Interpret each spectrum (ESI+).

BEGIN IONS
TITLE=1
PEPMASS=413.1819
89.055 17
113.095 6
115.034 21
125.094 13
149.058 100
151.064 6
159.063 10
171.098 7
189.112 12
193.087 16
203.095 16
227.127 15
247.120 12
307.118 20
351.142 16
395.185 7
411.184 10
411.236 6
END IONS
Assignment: Ion C20H29O9+, likely [M+H]+ of C20H28O9; structure open. This scan alone may not settle the call. Eluted at 3.5 min.
Annotated peaks: 113.095: C7H13O+ | 149.058: C9H9O2+ | 189.112: C9H17O4+ | 193.087: C11H13O3+ | 227.127: C12H19O4+ | 307.118: C16H19O6+ | 351.142: C18H23O7+ loss of C2H6O2

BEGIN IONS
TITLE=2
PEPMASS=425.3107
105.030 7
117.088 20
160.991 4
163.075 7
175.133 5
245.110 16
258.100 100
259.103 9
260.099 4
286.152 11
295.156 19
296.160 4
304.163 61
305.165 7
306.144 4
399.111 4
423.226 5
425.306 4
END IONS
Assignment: Tentative composition C21H45O8+. This scan alone may not settle the call. Much of the strong signal is not assigned to this ion. Eluted at 3.4 min.

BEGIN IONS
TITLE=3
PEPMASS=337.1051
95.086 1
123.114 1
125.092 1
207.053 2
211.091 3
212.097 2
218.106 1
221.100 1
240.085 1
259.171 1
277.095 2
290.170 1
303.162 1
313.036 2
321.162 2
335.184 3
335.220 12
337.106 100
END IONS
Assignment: Tentative composition C18H18NaO5+. Another ion of the same compound would help confirm this. Eluted at 3.5 min.

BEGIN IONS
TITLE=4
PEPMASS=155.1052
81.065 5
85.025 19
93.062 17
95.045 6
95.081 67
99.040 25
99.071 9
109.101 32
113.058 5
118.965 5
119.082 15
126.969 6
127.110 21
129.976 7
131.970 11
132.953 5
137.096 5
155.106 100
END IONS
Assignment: Composition C9H15O2+; not identified further. This scan alone may not settle the call. Eluted at 3.2 min.

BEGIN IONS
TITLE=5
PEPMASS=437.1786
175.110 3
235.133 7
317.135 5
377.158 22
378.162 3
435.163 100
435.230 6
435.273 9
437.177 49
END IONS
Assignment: Ion C20H30NaO9+, likely [M+Na]+ of C20H30O9; structure open. Eluted at 3.5 min.

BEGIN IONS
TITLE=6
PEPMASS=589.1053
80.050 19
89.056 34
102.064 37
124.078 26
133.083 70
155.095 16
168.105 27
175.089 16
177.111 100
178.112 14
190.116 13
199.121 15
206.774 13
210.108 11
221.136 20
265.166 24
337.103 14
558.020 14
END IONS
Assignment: Small ions: 102.064 C3H8N3O+, 80.050 C5H6N+. Eluted at 3.3 min.

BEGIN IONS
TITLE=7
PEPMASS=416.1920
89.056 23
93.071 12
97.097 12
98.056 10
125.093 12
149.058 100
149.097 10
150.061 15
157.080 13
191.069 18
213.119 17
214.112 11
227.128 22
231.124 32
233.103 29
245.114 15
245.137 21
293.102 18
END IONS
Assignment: Tentative composition C19H30NO9+. Another ion of the same compound would help confirm this. Eluted at 3.3 min.
Annotated peaks: 93.071: C7H9+ | 149.058: C9H9O2+ | 191.069: C11H11O3+ | 227.128: C12H19O4+ | 233.103: C10H17O6+ | 245.137: C12H21O5+

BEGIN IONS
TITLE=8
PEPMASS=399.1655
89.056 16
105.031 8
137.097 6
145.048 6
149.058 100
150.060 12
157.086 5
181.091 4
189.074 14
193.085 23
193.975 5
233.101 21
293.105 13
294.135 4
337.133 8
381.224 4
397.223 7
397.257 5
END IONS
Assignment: Ion C19H27O9+, likely [M+H]+ of C19H26O9; structure open. Class: Benzene and substituted derivatives. This scan alone may not settle the call. Eluted at 3.3 min.
Annotated peaks: 137.097: C9H13O+ | 145.048: C6H9O4+ | 149.058: C9H9O2+ | 157.086: C8H13O3+ | 189.074: C8H13O5+ | 193.085: C11H13O3+ | 233.101: C10H17O6+
Chance of each structure for C19H26O9 [M+H]+: O=C(CCC(=O)OCCOCCOC(=O)c1ccccc1)OCCOCCO (in silico) 0.10 | O=C(O)CCC(=O)OCCOCCOCCOCCOC(=O)c1ccccc1 (in silico) 0.03 | not listed 0.87

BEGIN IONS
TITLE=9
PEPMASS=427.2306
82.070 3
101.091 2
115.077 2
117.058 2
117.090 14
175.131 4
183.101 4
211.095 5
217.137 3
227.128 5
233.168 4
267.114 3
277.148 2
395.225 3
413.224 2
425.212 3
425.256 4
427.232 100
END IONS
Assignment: Tentative composition C20H36NaO8+. Another ion of the same compound would help confirm this. Eluted at 3.4 min.

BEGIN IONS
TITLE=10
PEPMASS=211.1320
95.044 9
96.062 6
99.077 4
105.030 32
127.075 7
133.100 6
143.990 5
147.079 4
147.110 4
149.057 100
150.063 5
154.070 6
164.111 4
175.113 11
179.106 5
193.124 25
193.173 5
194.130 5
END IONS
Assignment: Composition C12H19O3+; not identified further. This scan alone may not settle the call. Eluted at 3.5 min.
Annotated peaks: 127.075: C7H11O2+ loss of C5H8O | 133.100: C10H13+ loss of C2H6O3 | 147.079: C10H11O+ loss of C2H8O2 | 149.057: C9H9O2+ loss of C3H10O | 179.106: C11H15O2+ loss of CH4O

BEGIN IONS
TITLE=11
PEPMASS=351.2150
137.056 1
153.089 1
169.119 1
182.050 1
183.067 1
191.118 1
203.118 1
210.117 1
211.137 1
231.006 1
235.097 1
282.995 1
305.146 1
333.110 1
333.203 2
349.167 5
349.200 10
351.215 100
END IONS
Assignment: Tentative composition C20H31O5+. This scan alone may not settle the call. Eluted at 3.2 min.

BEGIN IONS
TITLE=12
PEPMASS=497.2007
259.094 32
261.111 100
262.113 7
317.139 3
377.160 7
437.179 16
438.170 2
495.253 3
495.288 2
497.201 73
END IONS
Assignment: Tentative composition C22H34NaO11+. This scan alone may not settle the call. Eluted at 3.5 min.
Annotated peaks: 377.160: C20H25O7+ | 497.201: C22H34NaO11+ (precursor)

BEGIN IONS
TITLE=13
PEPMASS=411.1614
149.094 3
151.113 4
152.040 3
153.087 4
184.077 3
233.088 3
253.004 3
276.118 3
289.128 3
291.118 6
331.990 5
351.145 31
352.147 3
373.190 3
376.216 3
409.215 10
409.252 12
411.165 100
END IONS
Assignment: Tentative composition C18H28NaO9+. This scan alone may not settle the call. Eluted at 3.3 min.
Annotated peaks: 149.094: C8H14NaO+ | 151.113: C10H15O+ | 153.087: C7H14NaO2+ | 289.128: C13H21O7+ | 291.118: C14H20NaO5+ | 351.145: C18H23O7+ loss of H5NaO2 | 411.165: C18H28NaO9+ (precursor)

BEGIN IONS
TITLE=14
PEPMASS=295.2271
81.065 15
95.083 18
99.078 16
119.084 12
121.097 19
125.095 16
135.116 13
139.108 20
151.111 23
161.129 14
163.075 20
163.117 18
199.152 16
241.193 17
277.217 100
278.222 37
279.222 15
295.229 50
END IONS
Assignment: Composition C18H31O3+; not identified further. Eluted at 3.4 min.

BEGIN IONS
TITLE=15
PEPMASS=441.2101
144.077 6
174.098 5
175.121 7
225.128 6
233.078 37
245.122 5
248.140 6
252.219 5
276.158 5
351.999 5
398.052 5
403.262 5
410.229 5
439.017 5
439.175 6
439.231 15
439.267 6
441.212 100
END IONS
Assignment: Composition C20H34NaO9+; not identified further. This scan alone may not settle the call. Eluted at 3.4 min.

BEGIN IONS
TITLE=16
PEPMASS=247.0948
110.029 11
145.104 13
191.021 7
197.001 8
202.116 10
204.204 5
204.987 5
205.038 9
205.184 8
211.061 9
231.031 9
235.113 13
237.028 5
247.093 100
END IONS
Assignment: Tentative composition C12H16NaO4+. This scan alone may not settle the call. Eluted at 3.2 min.

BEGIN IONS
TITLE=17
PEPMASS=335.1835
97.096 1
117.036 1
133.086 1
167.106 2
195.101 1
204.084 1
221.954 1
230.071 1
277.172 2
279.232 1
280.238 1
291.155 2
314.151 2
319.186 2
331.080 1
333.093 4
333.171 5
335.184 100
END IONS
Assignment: Tentative composition C17H28NaO5+. Another ion of the same compound would help confirm this. Eluted at 3.3 min.

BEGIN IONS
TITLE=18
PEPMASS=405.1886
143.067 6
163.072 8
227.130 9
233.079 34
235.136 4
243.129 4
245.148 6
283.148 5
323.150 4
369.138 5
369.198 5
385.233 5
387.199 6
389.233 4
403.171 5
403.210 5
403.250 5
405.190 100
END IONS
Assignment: Tentative composition C20H30NaO7+. Eluted at 3.2 min.
Annotated peaks: 143.067: C5H12NaO3+ | 163.072: C8H12NaO2+ | 245.148: C14H22NaO2+ | 283.148: C13H24NaO5+ | 323.150: C17H23O6+ loss of C3H7NaO | 405.190: C20H30NaO7+ (precursor)

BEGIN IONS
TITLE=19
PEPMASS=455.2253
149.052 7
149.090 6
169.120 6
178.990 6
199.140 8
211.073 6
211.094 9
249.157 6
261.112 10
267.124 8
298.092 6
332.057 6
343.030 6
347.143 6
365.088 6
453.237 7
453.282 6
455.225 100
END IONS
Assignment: Tentative composition C21H36NaO9+. Another ion of the same compound would help confirm this. Eluted at 3.5 min.

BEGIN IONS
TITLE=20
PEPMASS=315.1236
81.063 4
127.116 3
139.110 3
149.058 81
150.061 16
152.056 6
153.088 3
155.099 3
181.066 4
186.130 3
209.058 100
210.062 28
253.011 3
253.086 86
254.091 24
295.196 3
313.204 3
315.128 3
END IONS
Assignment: Tentative composition C18H19O5+. Eluted at 3.5 min.
Annotated peaks: 149.058: C9H9O2+ | 209.058: C14H9O2+ | 253.086: C16H13O3+ loss of C2H6O2

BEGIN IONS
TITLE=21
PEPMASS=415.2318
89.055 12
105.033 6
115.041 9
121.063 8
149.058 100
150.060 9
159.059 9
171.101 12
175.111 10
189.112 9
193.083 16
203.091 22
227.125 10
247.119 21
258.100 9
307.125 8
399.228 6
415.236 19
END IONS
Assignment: Composition C21H35O8+; not identified further. This scan alone may not settle the call. Eluted at 3.5 min.
Annotated peaks: 105.033: C7H5O+ | 121.063: C8H9O+ | 149.058: C9H9O2+ | 171.101: C9H15O3+ | 175.111: C12H15O+ | 189.112: C9H17O4+ | 193.083: C11H13O3+ | 203.091: C9H15O5+ | 227.125: C12H19O4+ | 247.119: C11H19O6+

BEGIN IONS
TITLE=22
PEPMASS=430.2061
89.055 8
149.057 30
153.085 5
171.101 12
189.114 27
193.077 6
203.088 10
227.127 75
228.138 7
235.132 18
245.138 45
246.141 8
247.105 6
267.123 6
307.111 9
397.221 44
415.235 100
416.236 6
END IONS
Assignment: Tentative composition C20H32NO9+. Another ion of the same compound would help confirm this. Eluted at 3.5 min.
Annotated peaks: 171.101: C9H15O3+ | 203.088: C9H15O5+ | 227.127: C12H19O4+ | 228.138: C15H18NO+ | 235.132: C14H19O3+ | 245.138: C12H21O5+ | 267.123: C14H19O5+

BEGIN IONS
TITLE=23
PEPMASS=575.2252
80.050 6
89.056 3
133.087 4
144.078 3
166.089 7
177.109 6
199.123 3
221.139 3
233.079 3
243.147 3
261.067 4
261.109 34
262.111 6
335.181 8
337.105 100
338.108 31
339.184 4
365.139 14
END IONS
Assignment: Tentative composition C31H36NaO9+. Eluted at 3.3 min.
Annotated peaks: 365.139: C22H21O5+

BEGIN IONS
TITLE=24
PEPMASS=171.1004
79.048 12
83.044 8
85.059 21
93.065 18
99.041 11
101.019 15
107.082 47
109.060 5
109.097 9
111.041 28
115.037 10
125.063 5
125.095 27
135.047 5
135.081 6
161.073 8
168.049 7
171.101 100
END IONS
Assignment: Composition C9H15O3+; not identified further. This scan alone may not settle the call. Much of the strong signal is not assigned to this ion. Eluted at 3.4 min.

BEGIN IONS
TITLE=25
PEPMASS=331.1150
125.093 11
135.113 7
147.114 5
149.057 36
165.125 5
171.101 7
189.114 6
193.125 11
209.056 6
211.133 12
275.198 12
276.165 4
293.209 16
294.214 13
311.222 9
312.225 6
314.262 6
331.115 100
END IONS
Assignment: Tentative composition C16H20NaO6+. Eluted at 3.5 min.

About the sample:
Organism: Homo sapiens
Mass spectrometer: maXis
Clinical group: healthy
Material: skin
Data set: DrugMetabolism
MassIVE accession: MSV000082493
